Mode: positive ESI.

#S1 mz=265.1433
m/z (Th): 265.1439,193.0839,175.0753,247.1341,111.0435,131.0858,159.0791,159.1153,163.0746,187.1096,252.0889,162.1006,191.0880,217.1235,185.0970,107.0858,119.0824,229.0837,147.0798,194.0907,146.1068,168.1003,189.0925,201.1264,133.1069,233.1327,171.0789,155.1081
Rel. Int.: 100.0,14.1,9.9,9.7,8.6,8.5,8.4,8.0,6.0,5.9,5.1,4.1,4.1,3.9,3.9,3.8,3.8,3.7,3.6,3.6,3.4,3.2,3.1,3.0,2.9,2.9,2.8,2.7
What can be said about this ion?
The ion is C15H21O4+. RT 139 s.

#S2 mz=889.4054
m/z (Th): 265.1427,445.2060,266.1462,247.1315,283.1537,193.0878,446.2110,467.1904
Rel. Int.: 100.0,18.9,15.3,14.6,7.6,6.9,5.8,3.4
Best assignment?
Ion formula probably C42H65O20+. (p = 0.68). RT 140 s.
Peak formulas, by exact mass: 247.1315 C15H19O3+; 265.1427 C15H21O4+; 283.1537 C15H23O5+; 445.2060 C21H33O10+

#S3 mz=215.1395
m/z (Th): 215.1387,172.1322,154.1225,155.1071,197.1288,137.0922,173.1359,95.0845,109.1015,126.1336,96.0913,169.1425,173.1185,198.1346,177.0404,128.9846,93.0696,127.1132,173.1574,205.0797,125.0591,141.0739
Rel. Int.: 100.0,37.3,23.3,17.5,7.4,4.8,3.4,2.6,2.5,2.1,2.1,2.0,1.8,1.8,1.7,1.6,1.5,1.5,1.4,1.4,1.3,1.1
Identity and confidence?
[M+H]+ of C10H18N2O3, probably Dethiobiotin, CC1NC(=O)NC1CCCCCC(=O)O. (p = 0.71). RT 142 s.
Chance of each structure for C10H18N2O3 [M+H]+: Dethiobiotin, CC1NC(=O)NC1CCCCCC(=O)O: 0.71; something else: 0.29
Peak formulas, by exact mass: 93.0696 C7H9+ (loss of C3H10N2O3); 95.0845 C7H11+ (loss of C3H8N2O3); 109.1015 C8H13+ (loss of C2H6N2O3); 137.0922 C4H13N2O3+ (loss of C6H6); 154.1225 C9H16NO+ (loss of CH3NO2); 155.1071 C9H15O2+ (loss of CH4N2O); 172.1322 C9H18NO2+ (loss of HNCO); 197.1288 C10H17N2O2+ (loss of H2O); 215.1387 precursor

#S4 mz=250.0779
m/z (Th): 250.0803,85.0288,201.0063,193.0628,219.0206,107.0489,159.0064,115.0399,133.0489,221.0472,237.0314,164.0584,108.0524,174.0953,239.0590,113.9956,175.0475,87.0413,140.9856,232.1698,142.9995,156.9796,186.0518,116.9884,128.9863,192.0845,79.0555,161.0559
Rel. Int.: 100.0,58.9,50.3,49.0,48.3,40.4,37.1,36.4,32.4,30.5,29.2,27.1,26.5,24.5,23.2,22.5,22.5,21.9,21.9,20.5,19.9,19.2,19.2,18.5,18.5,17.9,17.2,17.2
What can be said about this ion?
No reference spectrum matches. No confident formula. RT 142 s.

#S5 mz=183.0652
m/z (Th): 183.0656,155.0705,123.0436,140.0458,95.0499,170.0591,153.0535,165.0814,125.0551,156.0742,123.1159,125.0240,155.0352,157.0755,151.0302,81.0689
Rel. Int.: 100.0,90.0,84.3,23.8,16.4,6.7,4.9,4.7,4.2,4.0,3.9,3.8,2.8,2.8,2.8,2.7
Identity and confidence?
Ion C9H11O4+, likely [M+H]+ of C9H10O4; structure open. A better scan would help confirm this. (p = 0.92). RT 143 s.
Chance of each structure for C9H10O4 [M+H]+: Syringaldehyde, COc1cc(C=O)cc(OC)c1O: 0.26; 5-hydroxy-2,4-dimethoxybenzaldehyde, COc1cc(OC)c(C=O)cc1O: 0.03; 4-hydroxy-2,5-dimethoxybenzaldehyde, COc1cc(C=O)c(OC)cc1O: 0.03; something else: 0.68
Peak formulas, by exact mass: 95.0499 C6H7O+ (loss of C3H4O3); 123.0436 C7H7O2+ (loss of C2H4O2); 125.0240 C6H5O3+ (loss of C3H6O); 140.0458 C7H8O3+•; 153.0535 C8H9O3+ (loss of CH2O); 155.0705 C8H11O3+ (loss of CO); 183.0656 precursor

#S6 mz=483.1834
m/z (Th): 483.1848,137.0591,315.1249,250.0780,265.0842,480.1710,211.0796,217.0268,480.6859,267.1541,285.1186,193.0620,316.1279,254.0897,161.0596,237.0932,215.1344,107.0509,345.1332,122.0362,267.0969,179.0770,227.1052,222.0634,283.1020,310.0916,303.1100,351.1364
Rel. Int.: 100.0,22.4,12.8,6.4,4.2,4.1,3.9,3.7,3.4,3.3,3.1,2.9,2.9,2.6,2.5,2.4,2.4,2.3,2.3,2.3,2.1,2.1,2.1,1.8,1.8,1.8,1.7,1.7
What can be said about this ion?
[M+Na]+ of C21H32O11; a weak lead is CC(CCc1ccc(O)cc1)OC1OC(COC2OCC(O)(CO)C2O)C(O)C(O)C1O or something close to it. Another ion of the same compound would help confirm this. (p = 0.67). RT 143 s.
Peak formulas, by exact mass: 122.0362 C7H6O2+•; 137.0591 C8H9O2+; 161.0596 C10H9O2+; 283.1020 C10H19O9+; 285.1186 C10H21O9+ (loss of C11H11NaO2); 345.1332 C19H21O6+ (loss of C2H11NaO5); 483.1848 precursor

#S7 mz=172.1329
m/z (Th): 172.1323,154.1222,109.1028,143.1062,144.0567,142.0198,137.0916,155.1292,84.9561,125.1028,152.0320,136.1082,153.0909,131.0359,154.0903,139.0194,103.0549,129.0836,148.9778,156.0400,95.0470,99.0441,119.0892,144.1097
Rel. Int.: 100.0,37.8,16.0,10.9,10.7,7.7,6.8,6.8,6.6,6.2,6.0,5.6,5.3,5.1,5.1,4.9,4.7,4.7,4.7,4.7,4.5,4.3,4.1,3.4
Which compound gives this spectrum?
Ion C9H18NO2+, likely [M+H]+ of C9H17NO2; structure open. RT 143 s.

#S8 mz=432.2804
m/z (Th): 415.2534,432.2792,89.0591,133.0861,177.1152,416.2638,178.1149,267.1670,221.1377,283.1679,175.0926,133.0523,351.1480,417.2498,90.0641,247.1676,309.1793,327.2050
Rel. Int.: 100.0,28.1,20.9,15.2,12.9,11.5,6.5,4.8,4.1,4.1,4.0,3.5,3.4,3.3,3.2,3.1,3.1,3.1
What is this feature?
[M+NH4]+ of C18H38O10, probably Nonaethylene glycol, OCCOCCOCCOCCOCCOCCOCCOCCOCCO. (p = 0.83). RT 144 s.
Chance of each structure for C18H38O10 [M+NH4]+: Nonaethylene glycol, OCCOCCOCCOCCOCCOCCOCCOCCOCCO: 0.83; something else: 0.17
Peak formulas, by exact mass: 89.0591 C4H9O2+ from *CCOCCO; 133.0861 C6H13O3+ from *CCOCCOCCO; 177.1152 C11H15NO+•; 221.1377 C10H21O5+ from *CCOCCOCCOCCOCCO; 415.2534 C18H39O10+ (loss of NH3); 432.2792 precursor

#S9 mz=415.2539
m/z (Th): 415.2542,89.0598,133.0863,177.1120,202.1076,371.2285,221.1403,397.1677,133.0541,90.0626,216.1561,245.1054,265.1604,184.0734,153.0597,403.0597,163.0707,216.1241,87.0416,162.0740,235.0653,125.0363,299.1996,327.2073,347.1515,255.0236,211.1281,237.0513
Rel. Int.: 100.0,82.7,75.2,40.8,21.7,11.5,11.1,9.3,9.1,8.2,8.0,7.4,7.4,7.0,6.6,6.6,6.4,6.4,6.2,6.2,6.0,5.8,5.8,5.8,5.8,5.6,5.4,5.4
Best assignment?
[M+H]+ of C18H38O10, probably Nonaethylene glycol, OCCOCCOCCOCCOCCOCCOCCOCCOCCO. Class: Organooxygen compounds. (p = 0.83). RT 144 s.
Chance of each structure for C18H38O10 [M+H]+: Nonaethylene glycol, OCCOCCOCCOCCOCCOCCOCCOCCOCCO: 0.83; OCCOCCOCCOCC(COCCO)COCCOCCOCCO: 0.05; something else: 0.12
Peak formulas, by exact mass: 89.0598 C4H9O2+ from *CCOCCO; 133.0863 C6H13O3+ from *CCOCCOCCO; 177.1120 C8H17O4+ from *CCOCCOCCOCCO; 371.2285 C16H35O9+ (loss of C2H4O); 415.2542 precursor

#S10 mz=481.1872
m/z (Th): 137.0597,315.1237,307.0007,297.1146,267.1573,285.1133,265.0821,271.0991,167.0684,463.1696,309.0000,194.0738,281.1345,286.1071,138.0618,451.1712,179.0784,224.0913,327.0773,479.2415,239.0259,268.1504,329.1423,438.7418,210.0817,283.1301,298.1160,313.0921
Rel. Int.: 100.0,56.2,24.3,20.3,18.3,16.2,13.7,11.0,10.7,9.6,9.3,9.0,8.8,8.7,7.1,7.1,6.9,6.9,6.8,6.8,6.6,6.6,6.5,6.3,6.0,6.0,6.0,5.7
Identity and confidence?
Ion formula probably C27H29O8+. A better scan would help confirm this. RT 146 s.

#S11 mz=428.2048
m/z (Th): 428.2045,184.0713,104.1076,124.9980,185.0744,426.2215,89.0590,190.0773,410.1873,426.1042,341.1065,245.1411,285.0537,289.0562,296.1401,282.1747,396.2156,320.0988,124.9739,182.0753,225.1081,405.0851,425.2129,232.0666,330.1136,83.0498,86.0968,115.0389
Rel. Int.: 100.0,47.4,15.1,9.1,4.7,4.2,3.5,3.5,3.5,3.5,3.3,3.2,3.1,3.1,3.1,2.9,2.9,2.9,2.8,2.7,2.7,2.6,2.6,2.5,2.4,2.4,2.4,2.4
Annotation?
Ion formula probably C17H35NO9P+. RT 147 s.

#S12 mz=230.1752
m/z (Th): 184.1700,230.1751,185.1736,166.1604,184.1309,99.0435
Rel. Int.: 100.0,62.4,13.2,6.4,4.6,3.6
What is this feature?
Ion C12H24NO3+, likely [M+H]+ of C12H23NO3; structure open. A better scan would help confirm this. (p = 0.92). RT 148 s.
Peak formulas, by exact mass: 184.1700 C11H22NO+ (loss of CH2O2); 230.1751 precursor

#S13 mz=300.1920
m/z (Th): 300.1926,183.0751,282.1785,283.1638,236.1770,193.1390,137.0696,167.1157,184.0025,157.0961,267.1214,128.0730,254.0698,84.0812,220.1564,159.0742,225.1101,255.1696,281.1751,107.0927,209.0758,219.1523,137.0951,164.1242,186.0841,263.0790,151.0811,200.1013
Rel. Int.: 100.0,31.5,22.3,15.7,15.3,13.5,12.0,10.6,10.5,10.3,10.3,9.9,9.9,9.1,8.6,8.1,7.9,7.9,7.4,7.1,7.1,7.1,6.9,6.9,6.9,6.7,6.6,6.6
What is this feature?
Ion formula probably C14H26N3O4+. This spectrum alone may not be enough to confirm it. RT 148 s.

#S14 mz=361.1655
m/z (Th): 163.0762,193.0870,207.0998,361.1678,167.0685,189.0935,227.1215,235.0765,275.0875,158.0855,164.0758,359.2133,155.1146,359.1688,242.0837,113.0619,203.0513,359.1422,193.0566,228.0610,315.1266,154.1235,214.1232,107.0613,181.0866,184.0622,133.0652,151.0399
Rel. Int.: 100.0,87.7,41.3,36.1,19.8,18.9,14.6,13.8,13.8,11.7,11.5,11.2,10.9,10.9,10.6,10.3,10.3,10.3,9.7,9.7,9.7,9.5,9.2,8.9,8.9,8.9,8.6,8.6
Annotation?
Ion formula probably C20H25O6+. A better scan would help confirm this. RT 148 s.

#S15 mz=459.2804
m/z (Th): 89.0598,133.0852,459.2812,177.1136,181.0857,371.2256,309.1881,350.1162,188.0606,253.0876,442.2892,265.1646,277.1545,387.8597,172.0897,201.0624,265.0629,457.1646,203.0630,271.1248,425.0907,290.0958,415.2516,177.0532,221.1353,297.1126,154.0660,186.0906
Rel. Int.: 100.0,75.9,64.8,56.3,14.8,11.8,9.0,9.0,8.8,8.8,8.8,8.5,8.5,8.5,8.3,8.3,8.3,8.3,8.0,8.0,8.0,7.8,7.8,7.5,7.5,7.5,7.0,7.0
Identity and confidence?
[M+H]+ of C20H42O11, probably decaethylene glycol, OCCOCCOCCOCCOCCOCCOCCOCCOCCOCCO. (p = 0.83). RT 151 s.
Chance of each structure for C20H42O11 [M+H]+: decaethylene glycol, OCCOCCOCCOCCOCCOCCOCCOCCOCCOCCO: 0.83; something else: 0.17
Peak formulas, by exact mass: 89.0598 C4H9O2+ from *CCOCCO; 133.0852 C6H13O3+ from *CCOCCOCCO; 181.0857 C10H13O3+; 265.1646 C12H25O6+ from *CCOCCOCCOCCOCCOCCO; 371.2256 C16H35O9+ from *OCCOCCOCCOCCOCCOCCOCCOCCO; 415.2516 C18H39O10+ (loss of C2H4O); 459.2812 precursor
